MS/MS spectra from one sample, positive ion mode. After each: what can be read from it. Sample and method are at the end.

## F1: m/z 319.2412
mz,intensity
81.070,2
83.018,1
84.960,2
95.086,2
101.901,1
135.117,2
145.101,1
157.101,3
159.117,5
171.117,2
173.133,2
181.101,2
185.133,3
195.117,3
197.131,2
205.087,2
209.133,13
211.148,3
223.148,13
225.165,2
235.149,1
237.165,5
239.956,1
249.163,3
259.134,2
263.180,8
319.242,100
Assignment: Ion formula probably C24H31+. A better scan would help confirm this. (p = 0.65). Eluted at 3.8 min.

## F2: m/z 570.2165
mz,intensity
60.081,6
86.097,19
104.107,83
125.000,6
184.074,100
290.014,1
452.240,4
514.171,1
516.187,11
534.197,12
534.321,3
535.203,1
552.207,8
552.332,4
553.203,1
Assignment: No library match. Candidate ion formulas, none certain: C30H38NO6P2+ (score 0.57, explains 90%); C26H36NO13+ (score 0.38, explains 84%). If right, neutral C30H37NO6P2, [M+H]+. If C30H38NO6P2+: peaks explained: 534.197 C30H34NO4P2+, 516.187 C30H32NO3P2+, 104.107 C5H14NO+, 86.097 C5H12N+. Mass differences fit 2 H2O to 534.197. Eluted at 3.8 min.

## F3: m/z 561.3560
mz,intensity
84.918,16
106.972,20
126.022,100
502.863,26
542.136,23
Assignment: Ion formula probably C28H53N2O7S+. (p = 0.53). Eluted at 3.8 min.
Chance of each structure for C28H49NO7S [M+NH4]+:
CCC1C(O)C2C3CCC(C(C)CCC(=O)NCCS(=O)(=O)O)C3(C)CC(O)C2C2(C)CCC(O)CC12, p=40%
something else, p=60%

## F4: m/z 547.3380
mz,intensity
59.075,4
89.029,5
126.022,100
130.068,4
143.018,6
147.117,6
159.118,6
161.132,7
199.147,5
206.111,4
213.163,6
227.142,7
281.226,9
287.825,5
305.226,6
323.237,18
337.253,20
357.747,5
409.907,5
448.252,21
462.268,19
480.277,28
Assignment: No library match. Formula: undetermined. Low-mass fragments fit 161.132 C12H17+, 147.117 C11H15+. Eluted at 3.8 min.

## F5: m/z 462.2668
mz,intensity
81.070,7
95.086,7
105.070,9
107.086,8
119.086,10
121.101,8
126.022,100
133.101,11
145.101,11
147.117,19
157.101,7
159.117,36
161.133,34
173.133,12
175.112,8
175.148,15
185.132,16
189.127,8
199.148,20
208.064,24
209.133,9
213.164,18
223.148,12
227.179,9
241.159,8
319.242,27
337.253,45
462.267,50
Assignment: Main product ions: 337.253 C24H33O+, 319.242 C24H31+, 208.064 C7H14NO4S+, 161.133 C12H17+, 159.117 C12H15+, 126.022 C2H8NO3S+. Ion formula probably C26H40NO4S+. Possibly formed in the source. (p = 0.64). Eluted at 3.8 min.

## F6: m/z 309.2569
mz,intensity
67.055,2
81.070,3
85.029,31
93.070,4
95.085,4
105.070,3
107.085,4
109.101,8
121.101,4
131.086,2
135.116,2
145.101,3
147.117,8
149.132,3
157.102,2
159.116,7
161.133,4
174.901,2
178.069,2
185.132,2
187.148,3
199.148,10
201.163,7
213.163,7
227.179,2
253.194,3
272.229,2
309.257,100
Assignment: Composition C23H33+; not identified further. Possibly formed in the source. (p = 0.96). Eluted at 3.8 min.

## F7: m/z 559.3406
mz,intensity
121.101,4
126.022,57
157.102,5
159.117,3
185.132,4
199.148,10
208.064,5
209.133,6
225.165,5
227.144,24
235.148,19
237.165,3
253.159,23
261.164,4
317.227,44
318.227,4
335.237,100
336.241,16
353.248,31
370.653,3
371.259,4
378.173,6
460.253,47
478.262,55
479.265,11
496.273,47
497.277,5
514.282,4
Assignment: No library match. Candidate ion formulas, none certain: C28H51N2O7S+ (score 0.10, explains 91%). Eluted at 3.9 min.

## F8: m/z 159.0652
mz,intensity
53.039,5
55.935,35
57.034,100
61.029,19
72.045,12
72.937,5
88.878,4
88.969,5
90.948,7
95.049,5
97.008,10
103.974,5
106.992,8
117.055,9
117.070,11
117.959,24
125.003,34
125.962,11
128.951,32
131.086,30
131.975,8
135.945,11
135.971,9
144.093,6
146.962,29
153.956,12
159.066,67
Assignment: Ion formula probably C7H11O4+. Eluted at 3.9 min.

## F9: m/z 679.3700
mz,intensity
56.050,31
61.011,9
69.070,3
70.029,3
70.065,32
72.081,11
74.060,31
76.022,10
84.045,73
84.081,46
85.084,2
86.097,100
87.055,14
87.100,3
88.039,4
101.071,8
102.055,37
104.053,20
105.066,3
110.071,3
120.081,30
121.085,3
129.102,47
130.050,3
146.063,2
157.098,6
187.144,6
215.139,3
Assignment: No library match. Formula: undetermined. Low-mass fragments fit 129.102 C6H13N2O+, 86.097 C5H12N+, 84.045 C4H6NO+. Commonly read as 86.097 (leucine or isoleucine immonium), 84.045 (glutamate or glutamine fragment), though other structures fit. Eluted at 4.0 min.

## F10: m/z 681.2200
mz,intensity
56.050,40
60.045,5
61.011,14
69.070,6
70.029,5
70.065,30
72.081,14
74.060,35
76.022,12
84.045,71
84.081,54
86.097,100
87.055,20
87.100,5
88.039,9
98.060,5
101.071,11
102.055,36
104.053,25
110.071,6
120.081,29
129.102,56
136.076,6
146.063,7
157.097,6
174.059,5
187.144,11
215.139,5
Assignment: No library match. Formula: undetermined. Low-mass fragments fit 129.102 C6H13N2O+, 86.097 C5H12N+, 84.045 C4H6NO+. Commonly read as 86.097 (leucine or isoleucine immonium), 84.045 (glutamate or glutamine fragment), though other structures fit. Eluted at 4.1 min.

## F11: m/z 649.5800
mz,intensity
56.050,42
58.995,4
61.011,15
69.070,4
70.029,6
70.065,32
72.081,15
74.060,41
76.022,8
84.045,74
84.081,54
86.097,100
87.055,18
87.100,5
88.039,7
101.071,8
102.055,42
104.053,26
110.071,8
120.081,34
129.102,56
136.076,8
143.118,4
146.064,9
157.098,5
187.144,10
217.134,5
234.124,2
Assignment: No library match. Formula: undetermined. Low-mass fragments fit 129.102 C6H13N2O+, 86.097 C5H12N+, 84.045 C4H6NO+. Commonly read as 86.097 (leucine or isoleucine immonium), 84.045 (glutamate or glutamine fragment), though other structures fit. Eluted at 4.1 min.

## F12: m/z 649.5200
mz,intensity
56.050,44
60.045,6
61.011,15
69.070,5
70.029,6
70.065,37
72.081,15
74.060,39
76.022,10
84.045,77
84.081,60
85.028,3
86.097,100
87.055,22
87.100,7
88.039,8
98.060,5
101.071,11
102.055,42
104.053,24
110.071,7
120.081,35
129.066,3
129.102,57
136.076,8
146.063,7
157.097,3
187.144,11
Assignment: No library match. Formula: undetermined. Low-mass fragments fit 86.097 C5H12N+, 84.081 C5H10N+, 84.045 C4H6NO+. Commonly read as 86.097 (leucine or isoleucine immonium), 84.081 (lysine or pipecolate immonium), 84.045 (glutamate or glutamine fragment), though other structures fit. Eluted at 4.1 min.

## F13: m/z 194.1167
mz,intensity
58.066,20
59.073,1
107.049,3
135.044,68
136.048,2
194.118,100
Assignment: [M]+ of C11H16NO2; best candidate, uncertain: (4-carboxyphenyl)methyl-trimethylazanium, C[N+](C)(C)Cc1ccc(C(=O)O)cc1. (p = 0.58). Eluted at 4.1 min.
Chance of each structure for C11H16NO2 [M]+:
(4-carboxyphenyl)methyl-trimethylazanium, C[N+](C)(C)Cc1ccc(C(=O)O)cc1, p=58%
(3-carboxyphenyl)methyl-trimethylazanium, C[N+](C)(C)Cc1cccc(C(=O)O)c1, p=6%
something else, p=36%

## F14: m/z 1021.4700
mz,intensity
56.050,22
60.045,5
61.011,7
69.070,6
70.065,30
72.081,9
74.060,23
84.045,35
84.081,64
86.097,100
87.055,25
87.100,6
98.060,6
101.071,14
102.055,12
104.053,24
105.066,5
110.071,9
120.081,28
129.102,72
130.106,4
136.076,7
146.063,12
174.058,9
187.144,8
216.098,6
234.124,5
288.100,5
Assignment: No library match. Formula: undetermined. Low-mass fragments fit 129.102 C6H13N2O+, 86.097 C5H12N+, 84.081 C5H10N+. Commonly read as 86.097 (leucine or isoleucine immonium), 84.081 (lysine or pipecolate immonium), though other structures fit. Eluted at 4.1 min.

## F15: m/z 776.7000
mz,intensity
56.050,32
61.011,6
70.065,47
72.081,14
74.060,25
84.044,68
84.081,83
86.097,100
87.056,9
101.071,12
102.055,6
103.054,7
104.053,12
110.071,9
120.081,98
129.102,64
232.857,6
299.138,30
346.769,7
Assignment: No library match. Formula: undetermined. Low-mass fragments fit 120.081 C8H10N+, 86.097 C5H12N+, 84.081 C5H10N+. Commonly read as 120.081 (phenylalanine immonium), 86.097 (leucine or isoleucine immonium), 84.081 (lysine or pipecolate immonium), though other structures fit. Eluted at 4.1 min.

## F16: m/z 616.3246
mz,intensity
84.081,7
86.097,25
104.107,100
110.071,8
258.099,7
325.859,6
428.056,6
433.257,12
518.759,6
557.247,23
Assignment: A weak lead: LPC 22:6;O3, C30H50NO10P, [M+H]+. A better scan would help confirm this. (p = 0.60). Eluted at 4.1 min.

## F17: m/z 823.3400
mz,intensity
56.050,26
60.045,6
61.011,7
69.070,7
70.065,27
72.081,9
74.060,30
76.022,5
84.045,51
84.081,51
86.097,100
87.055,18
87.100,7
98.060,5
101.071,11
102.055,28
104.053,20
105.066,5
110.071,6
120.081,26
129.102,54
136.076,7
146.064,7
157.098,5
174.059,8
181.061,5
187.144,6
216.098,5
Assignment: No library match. Formula: undetermined. Low-mass fragments fit 129.102 C6H13N2O+, 86.097 C5H12N+, 84.045 C4H6NO+. Commonly read as 86.097 (leucine or isoleucine immonium), 84.045 (glutamate or glutamine fragment), though other structures fit. Eluted at 4.2 min.

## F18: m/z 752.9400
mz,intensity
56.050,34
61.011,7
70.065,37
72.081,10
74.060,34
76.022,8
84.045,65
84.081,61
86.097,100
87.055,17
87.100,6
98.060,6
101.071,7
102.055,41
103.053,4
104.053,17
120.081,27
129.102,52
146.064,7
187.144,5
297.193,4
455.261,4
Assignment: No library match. Formula: undetermined. Low-mass fragments fit 86.097 C5H12N+, 84.081 C5H10N+, 84.045 C4H6NO+. Commonly read as 86.097 (leucine or isoleucine immonium), 84.081 (lysine or pipecolate immonium), 84.045 (glutamate or glutamine fragment), though other structures fit. Eluted at 4.2 min.

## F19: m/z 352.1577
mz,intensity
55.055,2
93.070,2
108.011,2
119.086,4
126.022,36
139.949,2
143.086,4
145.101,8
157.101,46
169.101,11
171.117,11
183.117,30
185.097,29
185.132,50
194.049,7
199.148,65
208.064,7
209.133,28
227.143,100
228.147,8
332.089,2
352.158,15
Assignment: Assigned ions: 227.143 C16H19O+, 199.148 C15H19+, 185.132 C14H17+, 183.117 C14H15+, 157.101 C12H13+, 126.022 C2H8NO3S+. Ion formula probably C18H26NO4S+. (p = 0.64). Eluted at 4.2 min.

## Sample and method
Sample origin: Mus musculus
MS platform: Q Exactive
This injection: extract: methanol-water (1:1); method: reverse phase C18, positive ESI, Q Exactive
Study: ABX 3D Mouse Plates 1-16
